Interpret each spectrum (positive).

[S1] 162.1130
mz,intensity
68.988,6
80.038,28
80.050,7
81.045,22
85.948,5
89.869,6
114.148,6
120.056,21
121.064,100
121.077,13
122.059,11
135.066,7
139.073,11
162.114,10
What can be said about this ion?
Ion formula probably C7H16NO3+. The call may need more than this one scan. Some main peaks are unassigned, so the spectrum may be mixed. It comes off at 9.7 min.

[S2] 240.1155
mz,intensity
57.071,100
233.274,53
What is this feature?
Ion formula probably C13H19ClNO+. A better scan would help confirm this. (p = 0.88). It comes off at 9.8 min.
Peak assignments: 57.071 = C4H9+

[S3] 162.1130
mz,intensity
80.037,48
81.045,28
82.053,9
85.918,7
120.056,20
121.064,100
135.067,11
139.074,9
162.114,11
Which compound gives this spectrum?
No confident match or formula. It comes off at 9.8 min.

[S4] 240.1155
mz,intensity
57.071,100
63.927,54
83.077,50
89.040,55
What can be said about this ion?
Ion formula probably C13H19ClNO+. A better scan would help confirm this. It comes off at 9.8 min.

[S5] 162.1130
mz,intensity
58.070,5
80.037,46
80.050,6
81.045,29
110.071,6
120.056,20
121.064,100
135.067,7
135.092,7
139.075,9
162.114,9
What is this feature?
Unknown. It comes off at 9.9 min.

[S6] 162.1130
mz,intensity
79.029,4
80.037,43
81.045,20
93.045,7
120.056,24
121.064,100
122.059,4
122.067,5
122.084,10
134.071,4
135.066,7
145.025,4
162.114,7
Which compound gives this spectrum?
Ion formula probably C7H16NO3+. The call may need more than this one scan. Some main peaks are unassigned, so the spectrum may be mixed. It comes off at 9.9 min.

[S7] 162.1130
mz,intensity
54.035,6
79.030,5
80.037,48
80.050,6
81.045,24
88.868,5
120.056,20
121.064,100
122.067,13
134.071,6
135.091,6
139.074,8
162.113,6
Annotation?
Small ions: 135.091 C8H11N2+. It comes off at 10.0 min.

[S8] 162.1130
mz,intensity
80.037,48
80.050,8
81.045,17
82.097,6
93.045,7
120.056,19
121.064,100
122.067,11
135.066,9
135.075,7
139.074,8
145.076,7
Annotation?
Not annotated. It comes off at 10.0 min.

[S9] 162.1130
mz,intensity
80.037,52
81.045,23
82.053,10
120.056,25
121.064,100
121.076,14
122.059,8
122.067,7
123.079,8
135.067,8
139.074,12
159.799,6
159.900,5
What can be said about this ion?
Ion formula probably C7H16NO3+. The call may need more than this one scan. Some main peaks are unassigned, so the spectrum may be mixed. It comes off at 10.0 min.

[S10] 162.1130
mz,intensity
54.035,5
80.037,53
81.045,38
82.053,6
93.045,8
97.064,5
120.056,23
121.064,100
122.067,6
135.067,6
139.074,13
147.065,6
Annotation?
Not annotated. It comes off at 10.0 min.

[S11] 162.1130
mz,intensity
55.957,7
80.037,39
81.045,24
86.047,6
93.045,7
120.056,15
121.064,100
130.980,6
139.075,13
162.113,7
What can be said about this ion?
Not annotated. It comes off at 10.1 min.

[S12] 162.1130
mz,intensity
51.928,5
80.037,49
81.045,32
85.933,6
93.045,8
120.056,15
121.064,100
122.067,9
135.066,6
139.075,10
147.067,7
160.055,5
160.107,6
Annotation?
No annotation. It comes off at 10.1 min.

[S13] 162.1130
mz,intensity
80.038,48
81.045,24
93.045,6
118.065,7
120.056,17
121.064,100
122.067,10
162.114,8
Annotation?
Not annotated. It comes off at 10.1 min.

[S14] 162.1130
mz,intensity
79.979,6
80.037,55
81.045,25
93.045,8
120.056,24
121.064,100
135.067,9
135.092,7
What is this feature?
Unknown. It comes off at 10.2 min.

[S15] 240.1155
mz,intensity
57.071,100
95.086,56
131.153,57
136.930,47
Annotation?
Ion formula probably C13H19ClNO+. A better scan would help confirm this. (p = 0.77). It comes off at 10.3 min.
Peak assignments: 95.086 = C7H11+; 57.071 = C4H9+

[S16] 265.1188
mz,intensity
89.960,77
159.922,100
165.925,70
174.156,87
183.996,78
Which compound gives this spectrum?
Ion formula probably C13H17N2O4+. A better scan would help confirm this. It comes off at 10.3 min.

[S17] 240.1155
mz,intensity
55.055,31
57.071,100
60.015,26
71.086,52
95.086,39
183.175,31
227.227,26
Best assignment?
Ion formula probably C13H19ClNO+. A better scan would help confirm this. (p = 0.88). It comes off at 10.4 min.
Peak assignments: 95.086 = C7H11+; 71.086 = C5H11+; 57.071 = C4H9+; 55.055 = C4H7+

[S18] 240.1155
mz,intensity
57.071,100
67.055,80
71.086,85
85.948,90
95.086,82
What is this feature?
Ion formula probably C13H19ClNO+. (p = 0.56). It comes off at 10.4 min.
Peak assignments: 95.086 = C7H11+; 71.086 = C5H11+; 57.071 = C4H9+

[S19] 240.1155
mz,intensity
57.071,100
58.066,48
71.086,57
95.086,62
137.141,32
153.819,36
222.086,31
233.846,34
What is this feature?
Ion formula probably C13H19ClNO+. (p = 0.62). It comes off at 10.4 min.
Peak assignments: 95.086 = C7H11+; 71.086 = C5H11+; 58.066 = C3H8N+; 57.071 = C4H9+

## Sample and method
Acquired on: Q Exactive Plus
Run type: blank
Method: positive mode, Q Exactive Plus
Title: 06242021-swab-project- -run-by
